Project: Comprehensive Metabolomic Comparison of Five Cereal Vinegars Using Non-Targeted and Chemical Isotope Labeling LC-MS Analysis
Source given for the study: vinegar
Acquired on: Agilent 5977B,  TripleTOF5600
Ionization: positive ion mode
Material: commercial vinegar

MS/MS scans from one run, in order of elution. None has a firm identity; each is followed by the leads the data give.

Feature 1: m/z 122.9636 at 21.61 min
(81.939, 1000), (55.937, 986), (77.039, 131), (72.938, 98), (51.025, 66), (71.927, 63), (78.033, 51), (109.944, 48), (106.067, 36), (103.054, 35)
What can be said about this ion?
Reads as inorganic or metal-containing ion.

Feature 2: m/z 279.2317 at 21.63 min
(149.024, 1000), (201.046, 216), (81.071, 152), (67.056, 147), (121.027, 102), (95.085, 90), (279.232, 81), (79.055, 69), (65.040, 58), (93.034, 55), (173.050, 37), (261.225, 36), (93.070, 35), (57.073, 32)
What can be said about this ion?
The ion is C18H31O2+. Some main peaks are unassigned, so the spectrum may be mixed.

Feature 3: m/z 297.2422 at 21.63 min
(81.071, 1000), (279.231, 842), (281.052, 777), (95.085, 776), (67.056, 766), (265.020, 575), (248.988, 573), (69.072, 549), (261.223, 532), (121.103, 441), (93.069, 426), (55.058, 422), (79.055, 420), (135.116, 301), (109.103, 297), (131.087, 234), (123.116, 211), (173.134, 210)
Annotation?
The ion is C18H33O3+.

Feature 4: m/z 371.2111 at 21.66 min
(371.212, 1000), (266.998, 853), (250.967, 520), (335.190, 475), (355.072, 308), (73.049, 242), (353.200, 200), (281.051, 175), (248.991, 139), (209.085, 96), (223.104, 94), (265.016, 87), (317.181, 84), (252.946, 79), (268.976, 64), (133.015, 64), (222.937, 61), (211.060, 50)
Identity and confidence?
Losses from the precursor: H2O to 353.200, 2 H2O to 335.190.

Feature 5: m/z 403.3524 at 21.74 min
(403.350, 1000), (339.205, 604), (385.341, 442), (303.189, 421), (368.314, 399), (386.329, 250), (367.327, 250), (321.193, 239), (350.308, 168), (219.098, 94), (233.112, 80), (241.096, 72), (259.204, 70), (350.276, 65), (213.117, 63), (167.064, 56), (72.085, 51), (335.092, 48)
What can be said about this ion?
Losses from the precursor: H2O to 385.341, H2O + NH3 to 368.314.

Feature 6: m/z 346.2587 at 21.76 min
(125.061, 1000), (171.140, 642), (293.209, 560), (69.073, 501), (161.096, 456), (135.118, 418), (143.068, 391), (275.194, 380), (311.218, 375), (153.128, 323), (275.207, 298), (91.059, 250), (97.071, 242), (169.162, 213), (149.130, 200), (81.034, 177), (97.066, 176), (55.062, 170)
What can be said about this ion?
By mass alone: 135.118 C10H15+, 125.061 C7H9O2+, 81.034 C5H5O+.

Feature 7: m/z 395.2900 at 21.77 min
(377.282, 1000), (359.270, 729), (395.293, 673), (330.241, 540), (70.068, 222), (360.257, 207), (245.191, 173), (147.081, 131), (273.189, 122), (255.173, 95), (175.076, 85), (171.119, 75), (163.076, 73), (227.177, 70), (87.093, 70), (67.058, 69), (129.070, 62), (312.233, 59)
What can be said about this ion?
C22H39N2O4+; most likely C22H38N2O4 as [M+H]+. No structure assigned.
Fragment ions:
- 129.070: C10H9+
- 147.081: C10H11O+
- 163.076: C10H11O2+
- 175.076: C11H11O2+
- 245.191: C17H25O+
- 312.233: C21H30NO+
- 330.241: C21H32NO2+
- 359.270: C22H35N2O2+
- 377.282: C22H37N2O3+
- 395.293: C22H39N2O4+ (precursor)

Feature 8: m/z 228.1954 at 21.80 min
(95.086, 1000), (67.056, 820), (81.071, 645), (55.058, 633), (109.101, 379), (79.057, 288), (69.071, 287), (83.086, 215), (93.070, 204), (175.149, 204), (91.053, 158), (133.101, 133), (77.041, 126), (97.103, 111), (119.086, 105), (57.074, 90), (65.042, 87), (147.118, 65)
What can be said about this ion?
Best ion formula, uncertain: C13H26NO2+. Another ion of the same compound would help confirm this.

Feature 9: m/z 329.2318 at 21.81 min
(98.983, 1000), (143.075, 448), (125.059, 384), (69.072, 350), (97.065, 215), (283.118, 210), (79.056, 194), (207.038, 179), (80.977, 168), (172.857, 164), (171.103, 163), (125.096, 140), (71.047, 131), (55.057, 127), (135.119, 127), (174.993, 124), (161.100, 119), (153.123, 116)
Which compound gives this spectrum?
Best ion formula, uncertain: C18H33O5+. Some main peaks are unassigned, so the spectrum may be mixed.

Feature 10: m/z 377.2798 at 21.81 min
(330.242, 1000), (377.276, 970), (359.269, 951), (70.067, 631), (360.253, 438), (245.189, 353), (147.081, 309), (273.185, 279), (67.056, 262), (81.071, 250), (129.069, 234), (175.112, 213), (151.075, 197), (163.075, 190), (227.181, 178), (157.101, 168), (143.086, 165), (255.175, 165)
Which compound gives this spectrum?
Losses from the precursor: NH3 to 360.253, H2O to 359.269. By mass alone: 157.101 C12H13+, 143.086 C11H11+, 129.069 C10H9+, 81.071 C6H9+.

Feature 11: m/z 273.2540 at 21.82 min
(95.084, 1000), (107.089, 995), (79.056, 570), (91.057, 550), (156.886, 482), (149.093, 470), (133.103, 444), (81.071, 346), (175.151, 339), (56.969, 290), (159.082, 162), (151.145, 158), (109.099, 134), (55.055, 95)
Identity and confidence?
By mass alone: 55.055 C4H7+.

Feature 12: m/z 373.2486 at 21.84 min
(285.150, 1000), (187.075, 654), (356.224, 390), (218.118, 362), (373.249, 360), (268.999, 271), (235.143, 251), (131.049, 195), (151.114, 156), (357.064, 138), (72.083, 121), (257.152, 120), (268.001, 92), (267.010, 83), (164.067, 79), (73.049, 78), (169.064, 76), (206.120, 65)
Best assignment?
C22H33N2O3+; most likely C22H32N2O3 as [M+H]+. No structure assigned.
Fragment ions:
- 131.049: C9H7O+
- 169.064: C12H9O+
- 187.075: C12H11O2+
- 218.118: C13H16NO2+
- 235.143: C13H19N2O2+
- 257.152: C17H21O2+
- 285.150: C18H21O3+
- 356.224: C22H30NO3+
- 373.249: C22H33N2O3+ (precursor)

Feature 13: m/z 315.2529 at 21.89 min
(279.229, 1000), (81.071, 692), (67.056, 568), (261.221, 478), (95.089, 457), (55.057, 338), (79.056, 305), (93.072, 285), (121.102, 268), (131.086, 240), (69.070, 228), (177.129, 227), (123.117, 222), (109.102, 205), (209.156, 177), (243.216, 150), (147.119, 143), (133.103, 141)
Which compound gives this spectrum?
The ion is C18H35O4+. This scan alone may not settle the call.

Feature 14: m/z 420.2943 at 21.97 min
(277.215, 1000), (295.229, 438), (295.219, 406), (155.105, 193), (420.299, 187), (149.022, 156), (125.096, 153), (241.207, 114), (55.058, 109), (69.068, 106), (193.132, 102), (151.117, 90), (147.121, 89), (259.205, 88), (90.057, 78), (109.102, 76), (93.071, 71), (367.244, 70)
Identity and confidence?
By mass alone: 109.102 C8H13+, 93.071 C7H9+.

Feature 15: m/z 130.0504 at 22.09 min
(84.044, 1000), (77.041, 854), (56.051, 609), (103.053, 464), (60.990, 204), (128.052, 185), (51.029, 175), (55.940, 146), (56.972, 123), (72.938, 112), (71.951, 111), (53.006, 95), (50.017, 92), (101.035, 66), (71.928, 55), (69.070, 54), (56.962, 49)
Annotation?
The ion is C5H8NO3+. Some main peaks are unassigned, so the spectrum may be mixed.

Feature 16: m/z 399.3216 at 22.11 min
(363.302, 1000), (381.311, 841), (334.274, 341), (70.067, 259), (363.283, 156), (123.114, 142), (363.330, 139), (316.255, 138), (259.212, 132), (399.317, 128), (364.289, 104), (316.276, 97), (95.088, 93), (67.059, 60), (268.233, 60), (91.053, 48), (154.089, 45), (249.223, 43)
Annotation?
Losses from the precursor: H2O to 381.311, 2 H2O to 363.302. Candidate ion formulas, none certain: C22H43N2O4+, score 0.94. Top candidate: [M+H]+ of C22H42N2O4. If C22H43N2O4+: peaks explained: 381.311 C22H41N2O3+, 363.302 C22H39N2O2+, 334.274 C21H36NO2+, 91.053 C7H7+.

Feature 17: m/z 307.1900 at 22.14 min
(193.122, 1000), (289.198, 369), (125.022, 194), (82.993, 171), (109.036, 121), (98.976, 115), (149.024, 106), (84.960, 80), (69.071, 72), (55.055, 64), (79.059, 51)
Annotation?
Best ion formula, uncertain: C18H27O4+.
Fragment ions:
- 55.055: C4H7+
- 69.071: C5H9+
- 149.024: C8H5O3+
- 193.122: C12H17O2+
Candidates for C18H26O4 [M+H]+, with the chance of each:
- Dipentyl phthalate, CCCCCOC(=O)c1ccccc1C(=O)OCCCCC 0.13
- COC(=O)C=C(C)CCc1c(C)c(OC)c(C)c(C)c1OC 0.04
- CC(C)C(CC(=O)O)OC(=O)C12CC3CC4CC(C1)C(C3)C42 0.03
- other 0.80

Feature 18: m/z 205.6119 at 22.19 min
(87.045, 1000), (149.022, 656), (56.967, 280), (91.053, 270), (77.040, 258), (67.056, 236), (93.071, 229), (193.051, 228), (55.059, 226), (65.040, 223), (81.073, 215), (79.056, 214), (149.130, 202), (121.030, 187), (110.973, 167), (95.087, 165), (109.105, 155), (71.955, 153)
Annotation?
Not annotated.

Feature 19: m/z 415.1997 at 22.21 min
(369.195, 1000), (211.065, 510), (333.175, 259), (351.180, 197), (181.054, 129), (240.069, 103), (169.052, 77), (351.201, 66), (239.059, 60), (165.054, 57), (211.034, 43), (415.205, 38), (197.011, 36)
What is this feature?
Losses from the precursor: CH2O2 to 369.195. Candidate ion formulas, none certain: C18H31N4O5S+, score 0.14.

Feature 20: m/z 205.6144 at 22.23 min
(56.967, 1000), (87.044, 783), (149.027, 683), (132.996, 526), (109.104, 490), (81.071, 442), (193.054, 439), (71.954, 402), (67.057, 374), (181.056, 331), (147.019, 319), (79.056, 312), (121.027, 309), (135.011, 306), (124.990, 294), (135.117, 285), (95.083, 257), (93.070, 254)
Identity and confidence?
No annotation.

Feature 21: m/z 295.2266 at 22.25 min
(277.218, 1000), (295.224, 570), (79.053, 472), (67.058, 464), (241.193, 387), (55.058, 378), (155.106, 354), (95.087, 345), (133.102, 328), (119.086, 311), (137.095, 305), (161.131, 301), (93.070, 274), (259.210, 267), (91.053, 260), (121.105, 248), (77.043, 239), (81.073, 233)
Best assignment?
By mass alone: 133.102 C10H13+, 119.086 C9H11+, 95.087 C7H11+, 93.070 C7H9+.

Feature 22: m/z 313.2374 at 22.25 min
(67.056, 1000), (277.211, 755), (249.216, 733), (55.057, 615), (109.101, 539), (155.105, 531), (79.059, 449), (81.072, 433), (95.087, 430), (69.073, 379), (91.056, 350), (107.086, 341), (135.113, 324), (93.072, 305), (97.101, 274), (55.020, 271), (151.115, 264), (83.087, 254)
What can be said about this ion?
The ion is C18H33O4+. Some main peaks are unassigned, so the spectrum may be mixed.

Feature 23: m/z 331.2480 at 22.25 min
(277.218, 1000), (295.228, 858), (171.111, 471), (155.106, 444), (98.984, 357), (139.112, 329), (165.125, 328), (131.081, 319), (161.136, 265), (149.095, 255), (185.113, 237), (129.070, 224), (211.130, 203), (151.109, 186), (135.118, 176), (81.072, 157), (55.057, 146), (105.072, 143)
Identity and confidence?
Best ion formula, uncertain: C18H35O5+.

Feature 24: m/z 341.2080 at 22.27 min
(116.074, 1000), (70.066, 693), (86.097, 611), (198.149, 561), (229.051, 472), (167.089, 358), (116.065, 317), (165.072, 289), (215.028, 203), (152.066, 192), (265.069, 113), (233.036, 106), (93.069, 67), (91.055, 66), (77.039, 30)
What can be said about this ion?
Best ion formula, uncertain: C17H29N2O5+.

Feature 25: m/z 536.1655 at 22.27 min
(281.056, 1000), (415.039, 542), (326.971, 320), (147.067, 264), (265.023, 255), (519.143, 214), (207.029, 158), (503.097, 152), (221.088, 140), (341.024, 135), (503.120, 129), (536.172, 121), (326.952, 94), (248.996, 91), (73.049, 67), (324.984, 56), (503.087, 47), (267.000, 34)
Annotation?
Reads as siloxane background ion.
